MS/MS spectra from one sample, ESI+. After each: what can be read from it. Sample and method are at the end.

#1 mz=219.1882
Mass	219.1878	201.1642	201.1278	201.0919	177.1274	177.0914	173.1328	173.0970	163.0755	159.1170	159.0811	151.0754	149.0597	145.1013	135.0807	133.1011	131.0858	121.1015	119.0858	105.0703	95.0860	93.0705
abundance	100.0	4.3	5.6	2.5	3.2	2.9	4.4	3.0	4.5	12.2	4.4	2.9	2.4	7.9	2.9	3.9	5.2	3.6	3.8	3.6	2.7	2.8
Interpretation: By mass alone: 93.0705 C7H9+. tR 4.8 min.

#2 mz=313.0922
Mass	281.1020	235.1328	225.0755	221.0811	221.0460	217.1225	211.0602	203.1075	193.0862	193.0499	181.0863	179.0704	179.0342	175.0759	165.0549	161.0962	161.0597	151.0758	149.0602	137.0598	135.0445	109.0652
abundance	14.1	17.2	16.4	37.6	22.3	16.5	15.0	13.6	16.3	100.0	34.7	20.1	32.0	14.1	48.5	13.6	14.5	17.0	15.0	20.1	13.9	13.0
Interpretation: Likely formula C14H16O8 ([M+H]+, ion C14H17O8+). tR 4.2 min.
Assigned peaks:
225.0755: C11H13O5+
221.0811: C12H13O4+
221.0460: C11H9O5+
211.0602: C10H11O5+
193.0862: C11H13O3+
193.0499: C10H9O4+
181.0863: C10H13O3+
179.0704: C10H11O3+
179.0342: C9H7O4+
175.0759: C11H11O2+
165.0549: C9H9O3+
161.0962: C11H13O+
161.0597: C10H9O2+
151.0758: C9H11O2+
149.0602: C9H9O2+
137.0598: C8H9O2+
135.0445: C8H7O2+
109.0652: C7H9O+

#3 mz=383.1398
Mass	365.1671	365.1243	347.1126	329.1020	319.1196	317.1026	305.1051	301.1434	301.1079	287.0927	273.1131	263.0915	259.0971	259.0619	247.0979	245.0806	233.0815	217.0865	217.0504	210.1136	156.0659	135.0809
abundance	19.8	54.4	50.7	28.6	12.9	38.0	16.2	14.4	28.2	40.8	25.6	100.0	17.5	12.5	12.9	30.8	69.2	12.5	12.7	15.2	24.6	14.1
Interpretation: Not annotated. tR 3.2 min.

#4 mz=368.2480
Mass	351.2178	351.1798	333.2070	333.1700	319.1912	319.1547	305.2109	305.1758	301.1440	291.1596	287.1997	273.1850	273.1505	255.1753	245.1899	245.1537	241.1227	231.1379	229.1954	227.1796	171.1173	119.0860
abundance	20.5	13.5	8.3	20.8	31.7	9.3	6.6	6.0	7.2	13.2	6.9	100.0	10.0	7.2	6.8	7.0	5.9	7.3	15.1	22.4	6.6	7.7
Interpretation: By mass alone: 119.0860 C9H11+. tR 4.9 min.

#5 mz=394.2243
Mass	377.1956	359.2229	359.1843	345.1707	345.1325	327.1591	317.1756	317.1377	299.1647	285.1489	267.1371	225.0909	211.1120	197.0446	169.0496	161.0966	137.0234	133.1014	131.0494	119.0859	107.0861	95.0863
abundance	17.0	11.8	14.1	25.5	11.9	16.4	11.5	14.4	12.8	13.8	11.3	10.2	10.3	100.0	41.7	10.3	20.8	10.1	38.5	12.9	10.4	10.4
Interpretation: Tentative formulas, best first: C21H32NO6+, score 0.31. By mass alone: 133.1014 C10H13+, 119.0859 C9H11+, 107.0861 C8H11+, 95.0863 C7H11+. tR 5.2 min.

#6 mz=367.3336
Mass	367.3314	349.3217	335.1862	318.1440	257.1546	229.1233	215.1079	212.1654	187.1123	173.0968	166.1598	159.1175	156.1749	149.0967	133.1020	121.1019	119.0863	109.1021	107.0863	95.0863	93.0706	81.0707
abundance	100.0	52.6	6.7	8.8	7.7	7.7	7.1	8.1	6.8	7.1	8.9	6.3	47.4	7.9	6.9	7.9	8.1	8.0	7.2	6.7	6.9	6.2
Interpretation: Likely formula C22H42N2O2 ([M+H]+, ion C22H43N2O2+). tR 5.2 min.
Structure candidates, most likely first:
9% O=C1CCCCCCCCCCC(=O)NCCCCCCCCCCN1 as [M+H]+ (in silico)
9% 1,13-diazacyclotetracosane-2,14-dione, O=C1CCCCCCCCCCNC(=O)CCCCCCCCCCN1 as [M+H]+
3% 12-(10-aminodecylamino)-12-oxododecanoic acid, NCCCCCCCCCCNC(=O)CCCCCCCCCCC(=O)O as [M+H-H2O]+
79% other
Assigned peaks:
367.3314: precursor
349.3217: C22H41N2O+
212.1654: C12H22NO2+
187.1123: C13H15O+
173.0968: C12H13O+
166.1598: C11H20N+
159.1175: C12H15+
156.1749: C10H22N+
149.0967: C10H13O+
133.1020: C10H13+
121.1019: C9H13+
119.0863: C9H11+
109.1021: C8H13+
107.0863: C8H11+
95.0863: C7H11+
93.0706: C7H9+
81.0707: C6H9+

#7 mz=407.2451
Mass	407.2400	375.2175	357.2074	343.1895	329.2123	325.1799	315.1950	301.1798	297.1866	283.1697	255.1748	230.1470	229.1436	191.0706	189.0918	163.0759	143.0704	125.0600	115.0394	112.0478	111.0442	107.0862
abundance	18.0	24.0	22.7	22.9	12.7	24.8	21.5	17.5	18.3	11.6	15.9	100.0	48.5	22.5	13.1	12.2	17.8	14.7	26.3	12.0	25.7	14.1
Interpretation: By mass alone: 115.0394 C5H7O3+, 107.0862 C8H11+. tR 5.5 min.

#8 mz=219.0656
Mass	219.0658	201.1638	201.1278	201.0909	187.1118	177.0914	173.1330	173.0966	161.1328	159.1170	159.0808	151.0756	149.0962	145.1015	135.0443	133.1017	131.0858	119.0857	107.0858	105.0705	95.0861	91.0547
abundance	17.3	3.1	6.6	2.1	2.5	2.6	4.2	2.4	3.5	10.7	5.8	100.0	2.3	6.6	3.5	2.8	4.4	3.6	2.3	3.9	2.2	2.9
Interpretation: Best ion formula, uncertain: C12H11O4+. tR 5.0 min.
Assigned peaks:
219.0658: precursor
131.0858: C10H11+

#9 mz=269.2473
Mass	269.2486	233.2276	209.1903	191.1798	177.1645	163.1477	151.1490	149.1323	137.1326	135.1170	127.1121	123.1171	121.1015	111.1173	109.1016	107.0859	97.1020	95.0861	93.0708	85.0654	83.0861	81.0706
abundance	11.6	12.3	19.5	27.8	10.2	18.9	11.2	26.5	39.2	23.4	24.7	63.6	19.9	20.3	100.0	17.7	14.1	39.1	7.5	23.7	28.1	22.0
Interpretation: Likely formula C17H32O2 ([M+H]+, ion C17H33O2+). tR 6.6 min.
Assigned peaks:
269.2486: precursor
233.2276: C17H29+
209.1903: C14H25O+
191.1798: C14H23+
151.1490: C11H19+
137.1326: C10H17+
135.1170: C10H15+
127.1121: C8H15O+
123.1171: C9H15+
121.1015: C9H13+
111.1173: C8H15+
109.1016: C8H13+
107.0859: C8H11+
97.1020: C7H13+
95.0861: C7H11+
93.0708: C7H9+
85.0654: C5H9O+
83.0861: C6H11+
81.0706: C6H9+

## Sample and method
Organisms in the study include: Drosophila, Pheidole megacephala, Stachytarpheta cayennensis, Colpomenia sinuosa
MS platform: Q Exactive
This injection: method: C18 reverse phase, positive mode, Q Exactive; extract: methanol (100%); latitude and longitude as deposited: 21.62 N, 158.02 W; material: seawater dissolved organic matter
Title: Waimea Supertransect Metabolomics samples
